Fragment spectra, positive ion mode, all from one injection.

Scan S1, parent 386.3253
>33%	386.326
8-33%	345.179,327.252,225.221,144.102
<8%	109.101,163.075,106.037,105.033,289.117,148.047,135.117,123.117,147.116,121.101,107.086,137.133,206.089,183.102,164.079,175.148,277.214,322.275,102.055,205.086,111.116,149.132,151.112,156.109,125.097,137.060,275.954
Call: Small ions: 151.112 C10H15O+, 149.132 C11H17+, 147.116 C11H15+, 137.133 C10H17+, 135.117 C10H15+, 125.097 C8H13O+, 123.117 C9H15+, 111.116 C8H15+, 109.101 C8H13+, 107.086 C8H11+, 102.055 C4H8NO2+. Retention time: 5.2 min.

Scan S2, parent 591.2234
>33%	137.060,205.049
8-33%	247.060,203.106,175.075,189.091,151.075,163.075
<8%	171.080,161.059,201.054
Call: Unknown. Retention time: 4.8 min.

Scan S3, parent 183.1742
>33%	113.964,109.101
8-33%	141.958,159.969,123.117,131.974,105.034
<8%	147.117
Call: Small ions: 123.117 C9H15+, 109.101 C8H13+. Retention time: 5.1 min.

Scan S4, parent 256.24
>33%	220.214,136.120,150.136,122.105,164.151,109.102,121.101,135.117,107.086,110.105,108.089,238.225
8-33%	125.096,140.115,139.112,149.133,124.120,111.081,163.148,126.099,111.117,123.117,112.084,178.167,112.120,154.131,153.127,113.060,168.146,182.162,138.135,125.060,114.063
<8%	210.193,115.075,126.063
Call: Small ions: 139.112 C9H15O+, 123.117 C9H15+, 111.117 C8H15+, 111.081 C7H11O+, 109.102 C8H13+. Retention time: 5.3 min.

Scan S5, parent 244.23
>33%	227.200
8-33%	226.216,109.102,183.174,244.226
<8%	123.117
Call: Unknown. Retention time: 4.8 min.

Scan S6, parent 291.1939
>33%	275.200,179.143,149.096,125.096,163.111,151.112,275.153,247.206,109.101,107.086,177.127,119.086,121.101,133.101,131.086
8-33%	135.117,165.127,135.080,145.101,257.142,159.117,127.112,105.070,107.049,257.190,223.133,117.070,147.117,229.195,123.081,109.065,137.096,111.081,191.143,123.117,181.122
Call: Small ions: 159.117 C12H15+, 151.112 C10H15O+, 149.096 C10H13O+, 147.117 C11H15+, 145.101 C11H13+, 135.117 C10H15+, 133.101 C10H13+, 131.086 C10H11+, 127.112 C8H15O+, 125.096 C8H13O+, 123.117 C9H15+, 123.081 C8H11O+, 119.086 C9H11+, 117.070 C9H9+, 111.081 C7H11O+, 109.101 C8H13+, 107.086 C8H11+, 107.049 C7H7O+, 105.070 C8H9+. Retention time: 5.3 min.

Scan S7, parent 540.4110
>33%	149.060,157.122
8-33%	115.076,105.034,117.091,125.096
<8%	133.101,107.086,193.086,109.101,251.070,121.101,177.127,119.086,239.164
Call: Small ions: 133.101 C10H13+, 125.096 C8H13O+, 117.091 C6H13O2+, 115.076 C6H11O2+, 109.101 C8H13+, 107.086 C8H11+. Retention time: 5.0 min.

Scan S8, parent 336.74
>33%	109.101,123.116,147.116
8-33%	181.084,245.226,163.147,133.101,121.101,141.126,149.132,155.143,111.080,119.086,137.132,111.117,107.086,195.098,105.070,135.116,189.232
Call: Small ions: 135.116 C10H15+, 133.101 C10H13+, 123.116 C9H15+, 119.086 C9H11+, 111.117 C8H15+, 111.080 C7H11O+, 109.101 C8H13+, 107.086 C8H11+, 105.070 C8H9+. Retention time: 5.1 min.

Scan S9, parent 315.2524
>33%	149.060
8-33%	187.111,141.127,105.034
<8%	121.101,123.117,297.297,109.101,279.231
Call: Small ions: 123.117 C9H15+. Retention time: 5.1 min.

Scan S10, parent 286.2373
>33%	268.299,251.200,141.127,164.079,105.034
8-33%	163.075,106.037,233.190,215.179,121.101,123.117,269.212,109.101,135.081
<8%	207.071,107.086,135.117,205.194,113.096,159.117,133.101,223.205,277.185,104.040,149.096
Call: Small ions: 123.117 C9H15+, 113.096 C7H13O+, 109.101 C8H13+. Retention time: 5.2 min.

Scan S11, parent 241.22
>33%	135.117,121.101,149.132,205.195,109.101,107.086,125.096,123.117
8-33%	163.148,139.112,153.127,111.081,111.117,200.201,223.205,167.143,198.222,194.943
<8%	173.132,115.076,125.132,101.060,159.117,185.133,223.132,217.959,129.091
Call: Unknown. Retention time: 5.1 min.

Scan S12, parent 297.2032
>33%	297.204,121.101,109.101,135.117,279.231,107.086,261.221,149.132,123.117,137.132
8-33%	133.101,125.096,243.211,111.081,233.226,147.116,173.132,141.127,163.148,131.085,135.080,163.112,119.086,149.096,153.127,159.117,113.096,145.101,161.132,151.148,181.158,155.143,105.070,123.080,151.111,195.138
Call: Small ions: 113.096 C7H13O+. Retention time: 5.2 min.

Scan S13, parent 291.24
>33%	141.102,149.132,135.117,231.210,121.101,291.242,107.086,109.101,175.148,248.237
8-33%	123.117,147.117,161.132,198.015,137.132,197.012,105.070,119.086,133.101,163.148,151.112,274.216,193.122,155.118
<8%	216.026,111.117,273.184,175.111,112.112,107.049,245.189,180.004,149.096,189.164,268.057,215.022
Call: Small ions: 155.118 C8H15N2O+, 137.132 C10H17+, 123.117 C9H15+, 112.112 C7H14N+, 111.117 C8H15+, 109.101 C8H13+. Retention time: 4.9 min.

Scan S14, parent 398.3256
>33%	398.327
8-33%	339.252,144.101,237.221,121.101,219.210,135.117
<8%	245.078,246.080,109.102,149.132,107.086,118.050,255.232,163.148,164.078,105.034,111.081,123.117,163.075,125.096,111.117,157.049,175.148,269.175,139.112,122.060,137.133,232.066,283.190,153.127,100.039,255.160,241.143,209.117,181.158
Call: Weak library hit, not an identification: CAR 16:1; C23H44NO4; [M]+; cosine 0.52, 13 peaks. Small ions: 163.148 C12H19+, 153.127 C10H17O+, 149.132 C11H17+, 137.133 C10H17+, 135.117 C10H15+, 125.096 C8H13O+, 123.117 C9H15+, 122.060 C7H8NO+, 118.050 C4H8NO3+, 111.117 C8H15+, 111.081 C7H11O+, 109.102 C8H13+, 107.086 C8H11+, 100.039 C4H6NO2+. Retention time: 5.1 min.

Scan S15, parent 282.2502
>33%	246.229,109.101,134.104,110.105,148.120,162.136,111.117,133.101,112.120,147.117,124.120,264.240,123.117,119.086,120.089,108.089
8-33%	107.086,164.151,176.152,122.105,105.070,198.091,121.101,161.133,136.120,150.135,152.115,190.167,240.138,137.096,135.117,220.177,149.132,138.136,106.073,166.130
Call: Tentative composition C18H33O2+. What was isolated is the M+1 isotope of that ion. Retention time: 5.0 min.

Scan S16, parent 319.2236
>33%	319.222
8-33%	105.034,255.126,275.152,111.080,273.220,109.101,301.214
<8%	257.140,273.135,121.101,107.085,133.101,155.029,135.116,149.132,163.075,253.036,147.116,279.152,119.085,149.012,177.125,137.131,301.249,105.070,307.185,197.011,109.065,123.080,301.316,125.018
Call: Small ions: 149.132 C11H17+, 135.116 C10H15+, 119.085 C9H11+, 109.101 C8H13+, 109.065 C7H9O+, 107.085 C8H11+, 105.070 C8H9+. Retention time: 5.2 min.

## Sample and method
The study covers: Homo sapiens, Felis catus
Instrument: qExactive
This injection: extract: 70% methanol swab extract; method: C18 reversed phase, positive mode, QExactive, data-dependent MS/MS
Data set: Fermentation Festival Samples GNPS
Keywords: Fermentation
